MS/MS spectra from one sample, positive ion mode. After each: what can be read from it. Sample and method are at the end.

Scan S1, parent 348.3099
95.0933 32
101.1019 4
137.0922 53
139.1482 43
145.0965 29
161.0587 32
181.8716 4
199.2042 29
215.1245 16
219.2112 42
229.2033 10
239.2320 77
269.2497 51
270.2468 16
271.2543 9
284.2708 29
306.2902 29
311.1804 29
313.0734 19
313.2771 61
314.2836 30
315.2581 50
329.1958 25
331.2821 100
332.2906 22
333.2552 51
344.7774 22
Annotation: Tentatively the lipid MG 16:0 (C19H38O4, [M+NH4]+). tR 7.5 min.

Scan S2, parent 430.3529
95.0681 4
96.0787 4
102.0556 4 C4H8NO2+
103.0723 5
113.0596 5 C6H9O2+
113.0807 5
139.1036 5
147.1149 5
170.1225 12
171.1185 5
188.1268 100 C9H18NO3+
188.1557 5
189.1387 7
190.1293 4
205.7868 5
206.1381 12 C9H20NO4+
212.1375 4
253.2164 4 C16H29O2+
297.2324 5
297.2598 4 C22H33+
310.9034 4
359.1163 4
395.2512 4
411.3149 6
412.3376 10
430.3515 46 C24H48NO5+ precursor
Annotation: C24H48NO5+; most likely C24H47NO5 as [M+H]+. No structure assigned. This scan alone may not settle the call. tR 7.6 min.

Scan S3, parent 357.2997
93.0475 7
97.1007 10 C7H13+
107.0846 13 C8H11+
109.1008 14 C8H13+
111.0779 11
111.1137 6
121.0992 28
129.1252 7
135.1157 31 C10H15+
139.1481 7 C10H19+
141.1485 7
149.1308 15
151.1464 8
163.0719 7
183.1821 7
191.1773 7
213.1809 8
247.2421 43 C18H31+
248.2472 9
261.7683 7
265.2530 100 C18H33O+ (loss of C3H8O3)
266.2559 15
267.2637 6
283.2673 10
339.2885 51 C21H39O3+ (loss of H2O)
340.2922 17
340.3326 8
357.2997 39 C21H41O4+ precursor
Annotation: C21H41O4+; most likely C21H40O4 as [M+H]+. No structure assigned. This scan alone may not settle the call. tR 7.6 min.

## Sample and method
Organism or sample type: Homo sapiens
MS platform: maXis
Sample metadata: time: week 9; method: C18 positive ESI, maXis Q-TOF; treatment: personal products resumed; material: skin swab, Face; clinical group: healthy
Dataset: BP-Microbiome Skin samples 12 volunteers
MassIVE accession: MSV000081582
